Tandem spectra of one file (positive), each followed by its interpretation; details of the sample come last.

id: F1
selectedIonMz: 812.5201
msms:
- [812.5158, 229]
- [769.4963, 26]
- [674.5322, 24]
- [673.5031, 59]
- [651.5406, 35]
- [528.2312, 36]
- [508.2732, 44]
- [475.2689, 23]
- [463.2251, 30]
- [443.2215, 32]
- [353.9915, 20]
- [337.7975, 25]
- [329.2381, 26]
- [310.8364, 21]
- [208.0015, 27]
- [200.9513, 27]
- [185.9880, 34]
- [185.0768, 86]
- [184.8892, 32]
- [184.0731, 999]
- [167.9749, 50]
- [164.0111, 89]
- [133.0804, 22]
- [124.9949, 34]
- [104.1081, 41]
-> Best ion formula, uncertain: C47H75NO8P+. This scan alone may not settle the call. It comes off at 8.9 min.
Peak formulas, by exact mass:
104.1081 C5H14NO+
164.0111 C4H7NO4P+
184.0731 C5H15NO4P+
812.5158 precursor

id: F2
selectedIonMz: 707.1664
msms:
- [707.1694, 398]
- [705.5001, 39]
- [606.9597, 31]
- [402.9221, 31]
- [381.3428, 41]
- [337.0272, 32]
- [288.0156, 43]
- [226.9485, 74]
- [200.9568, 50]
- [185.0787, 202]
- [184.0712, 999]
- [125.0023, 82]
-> Likely siloxane background ion. This scan alone may not settle the call. It comes off at 8.6 min.

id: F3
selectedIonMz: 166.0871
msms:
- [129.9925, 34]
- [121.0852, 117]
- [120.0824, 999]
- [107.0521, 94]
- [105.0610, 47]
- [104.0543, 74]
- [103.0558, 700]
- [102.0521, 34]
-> Best ion formula, uncertain: C9H12NO2+. This scan alone may not settle the call. It comes off at 0.5 min.

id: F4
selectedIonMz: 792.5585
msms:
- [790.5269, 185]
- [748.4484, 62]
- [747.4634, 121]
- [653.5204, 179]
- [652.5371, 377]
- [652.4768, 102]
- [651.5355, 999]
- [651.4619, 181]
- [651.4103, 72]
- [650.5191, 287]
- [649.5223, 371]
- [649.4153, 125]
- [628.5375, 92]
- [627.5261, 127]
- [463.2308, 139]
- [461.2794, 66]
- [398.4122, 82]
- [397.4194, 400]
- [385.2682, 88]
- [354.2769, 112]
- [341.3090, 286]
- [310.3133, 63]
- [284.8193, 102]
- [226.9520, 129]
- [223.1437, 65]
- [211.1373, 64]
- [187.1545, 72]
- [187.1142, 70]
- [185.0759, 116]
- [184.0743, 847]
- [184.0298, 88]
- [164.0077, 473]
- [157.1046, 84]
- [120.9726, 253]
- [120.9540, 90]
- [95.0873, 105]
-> Ion formula C45H79NO8P+; adduct and structure open. Likely class: Glycerophospholipids. This scan alone may not settle the call. It comes off at 8.7 min.
Peak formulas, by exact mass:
223.1437 C10H24O3P+
461.2794 C27H42O4P+
628.5375 C37H75NO4P+
649.4153 C37H62O7P+
649.5223 C43H69O4+
651.5355 C43H71O4+

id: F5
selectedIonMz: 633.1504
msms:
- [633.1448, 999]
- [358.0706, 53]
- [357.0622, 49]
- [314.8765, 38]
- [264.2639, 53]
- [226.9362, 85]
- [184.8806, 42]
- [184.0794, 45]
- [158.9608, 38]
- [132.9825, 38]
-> Likely siloxane background ion. This scan alone may not settle the call. It comes off at 8.1 min.

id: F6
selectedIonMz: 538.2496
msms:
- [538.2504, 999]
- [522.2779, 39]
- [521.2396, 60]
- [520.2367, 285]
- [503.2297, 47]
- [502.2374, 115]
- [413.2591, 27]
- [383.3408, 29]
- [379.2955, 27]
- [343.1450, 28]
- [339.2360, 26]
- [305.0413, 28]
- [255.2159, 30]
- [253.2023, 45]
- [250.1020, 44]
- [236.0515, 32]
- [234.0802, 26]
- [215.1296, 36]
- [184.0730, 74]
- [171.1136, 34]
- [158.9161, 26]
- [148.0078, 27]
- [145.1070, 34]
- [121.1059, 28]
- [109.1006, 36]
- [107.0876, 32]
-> Losses from the precursor: H2O to 520.2367. By mass alone: 145.1070 C5H13N4O+. It comes off at 4.8 min.

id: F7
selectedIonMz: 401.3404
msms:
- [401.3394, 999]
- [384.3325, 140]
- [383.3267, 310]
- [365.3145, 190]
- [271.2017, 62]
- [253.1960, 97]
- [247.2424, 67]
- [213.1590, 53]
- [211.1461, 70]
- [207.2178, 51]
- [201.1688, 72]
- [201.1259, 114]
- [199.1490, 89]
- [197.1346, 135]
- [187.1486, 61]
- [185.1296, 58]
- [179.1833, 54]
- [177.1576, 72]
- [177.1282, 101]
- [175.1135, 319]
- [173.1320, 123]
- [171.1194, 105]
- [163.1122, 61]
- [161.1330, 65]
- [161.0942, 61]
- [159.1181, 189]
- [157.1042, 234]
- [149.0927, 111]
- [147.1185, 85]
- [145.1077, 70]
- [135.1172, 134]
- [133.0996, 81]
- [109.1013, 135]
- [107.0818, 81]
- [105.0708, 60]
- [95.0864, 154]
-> Ion formula C27H45O2+; adduct and structure open. It comes off at 8.0 min.

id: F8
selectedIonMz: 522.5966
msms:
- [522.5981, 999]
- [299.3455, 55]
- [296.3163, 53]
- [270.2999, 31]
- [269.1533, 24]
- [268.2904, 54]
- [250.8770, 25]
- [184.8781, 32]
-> Best ion formula, uncertain: C36H76N+. It comes off at 8.6 min.

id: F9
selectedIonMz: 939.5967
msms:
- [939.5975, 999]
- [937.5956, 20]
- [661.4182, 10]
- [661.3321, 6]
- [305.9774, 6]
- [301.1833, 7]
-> Best ion formula, uncertain: C51H88O13P+. This scan alone may not settle the call. It comes off at 8.6 min.

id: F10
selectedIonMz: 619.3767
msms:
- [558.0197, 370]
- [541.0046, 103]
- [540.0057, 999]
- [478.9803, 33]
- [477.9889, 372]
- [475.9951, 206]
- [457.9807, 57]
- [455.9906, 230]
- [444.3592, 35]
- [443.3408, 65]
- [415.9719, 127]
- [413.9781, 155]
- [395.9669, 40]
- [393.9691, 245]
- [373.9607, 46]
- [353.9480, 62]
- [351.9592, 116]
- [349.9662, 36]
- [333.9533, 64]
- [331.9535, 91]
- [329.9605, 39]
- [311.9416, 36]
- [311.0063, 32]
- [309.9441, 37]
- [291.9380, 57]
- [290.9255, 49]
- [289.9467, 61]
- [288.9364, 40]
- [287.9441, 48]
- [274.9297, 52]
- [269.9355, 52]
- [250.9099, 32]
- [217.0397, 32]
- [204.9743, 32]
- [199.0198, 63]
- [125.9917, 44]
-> Ion formula C35H55O9+; adduct and structure open. This scan alone may not settle the call. Much of the strong signal is not assigned to this ion. It comes off at 5.7 min.

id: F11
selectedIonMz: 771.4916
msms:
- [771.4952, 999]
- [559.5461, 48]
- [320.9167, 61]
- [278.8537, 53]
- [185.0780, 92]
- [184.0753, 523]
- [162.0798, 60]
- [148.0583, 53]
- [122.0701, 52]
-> A weak lead: PS 34:5, C40H68NO10P, [M+NH4]+. It comes off at 6.5 min.
Peak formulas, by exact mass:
184.0753 C12H10NO+
559.5461 C38H71O2+
771.4952 precursor

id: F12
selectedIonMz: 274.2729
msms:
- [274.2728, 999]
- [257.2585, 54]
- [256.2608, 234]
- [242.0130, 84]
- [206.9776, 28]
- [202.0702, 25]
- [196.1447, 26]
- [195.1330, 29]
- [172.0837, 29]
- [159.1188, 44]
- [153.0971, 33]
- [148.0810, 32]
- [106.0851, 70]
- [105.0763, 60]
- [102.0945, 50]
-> C16H36NO2+; most likely C16H35NO2 as [M+H]+. No structure assigned. It comes off at 4.7 min.

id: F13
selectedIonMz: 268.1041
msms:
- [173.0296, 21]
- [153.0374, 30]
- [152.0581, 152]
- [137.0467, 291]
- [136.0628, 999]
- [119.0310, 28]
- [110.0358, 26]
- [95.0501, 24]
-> [M+H]+ of C10H13N5O4; best candidate, uncertain: Adenosine, Nc1ncnc2c1ncn2C1OC(CO)C(O)C1O. Likely class: Purine nucleosides. It comes off at 0.4 min.
Chance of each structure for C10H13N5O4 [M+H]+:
Adenosine, Nc1ncnc2c1ncn2C1OC(CO)C(O)C1O (64%)
2'-Deoxyguanosine, N=c1nc(O)c2ncn(C3CC(O)C(CO)O3)c2[nH]1 (3%)
something else (33%)

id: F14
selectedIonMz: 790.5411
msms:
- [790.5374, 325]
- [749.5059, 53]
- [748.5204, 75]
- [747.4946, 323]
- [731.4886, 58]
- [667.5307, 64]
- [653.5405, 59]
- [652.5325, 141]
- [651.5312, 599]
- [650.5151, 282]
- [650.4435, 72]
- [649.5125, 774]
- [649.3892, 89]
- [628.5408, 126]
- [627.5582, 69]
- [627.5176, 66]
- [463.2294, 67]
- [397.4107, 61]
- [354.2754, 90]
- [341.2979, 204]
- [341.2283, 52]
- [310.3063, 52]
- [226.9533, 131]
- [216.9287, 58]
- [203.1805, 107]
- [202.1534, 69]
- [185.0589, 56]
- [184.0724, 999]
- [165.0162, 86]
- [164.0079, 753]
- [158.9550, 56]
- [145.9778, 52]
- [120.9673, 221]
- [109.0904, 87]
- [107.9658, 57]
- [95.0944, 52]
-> C45H77NO8P+; most likely C45H76NO8P as [M+H]+. No structure assigned. Likely class: Glycerophospholipids. This scan alone may not settle the call. It comes off at 8.8 min.
Peak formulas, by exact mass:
120.9673 C2H2O4P+
184.0724 C5H15NO4P+
185.0589 C12H9O2+
203.1805 C15H23+
649.3892 C36H58O8P+
667.5307 C43H71O5+
747.4946 C43H72O8P+
748.5204 C43H75NO7P+
749.5059 C43H74O8P+
790.5374 precursor

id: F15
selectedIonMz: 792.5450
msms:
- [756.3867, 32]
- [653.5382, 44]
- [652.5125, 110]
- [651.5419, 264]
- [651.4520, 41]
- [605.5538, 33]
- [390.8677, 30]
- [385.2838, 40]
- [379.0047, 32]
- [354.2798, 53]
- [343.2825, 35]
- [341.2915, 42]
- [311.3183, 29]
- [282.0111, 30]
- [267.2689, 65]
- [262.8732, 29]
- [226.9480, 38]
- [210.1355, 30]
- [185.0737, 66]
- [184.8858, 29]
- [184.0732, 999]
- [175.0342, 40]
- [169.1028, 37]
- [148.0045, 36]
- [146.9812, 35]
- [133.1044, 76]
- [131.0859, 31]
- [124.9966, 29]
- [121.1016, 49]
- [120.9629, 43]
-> Best ion formula, uncertain: C45H79NO8P+. It comes off at 8.3 min.
Peak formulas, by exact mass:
121.1016 C9H13+
184.0732 C5H15NO4P+
267.2689 C18H35O+
354.2798 C24H36NO+

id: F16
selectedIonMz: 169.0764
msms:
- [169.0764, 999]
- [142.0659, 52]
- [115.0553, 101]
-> [M+H]+ of C11H8N2; best candidate, uncertain: Norharman, c1ccc2c(c1)[nH]c1cnccc12. It comes off at 2.5 min.
Chance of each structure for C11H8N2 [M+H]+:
Norharman, c1ccc2c(c1)[nH]c1cnccc12 (63%)
Carboline, c1ccc2c(c1)[nH]c1ncccc12 (4%)
something else (33%)
Peak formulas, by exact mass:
115.0553 C9H7+
142.0659 C10H8N+
169.0764 precursor

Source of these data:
Source given for the study: animalia
Instrument: maXis
Preparation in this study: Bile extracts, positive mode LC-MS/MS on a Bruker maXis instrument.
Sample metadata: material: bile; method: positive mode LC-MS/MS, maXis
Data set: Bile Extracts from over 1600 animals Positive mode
Tags: Bile Acids, Animals, Bile Salts
Repository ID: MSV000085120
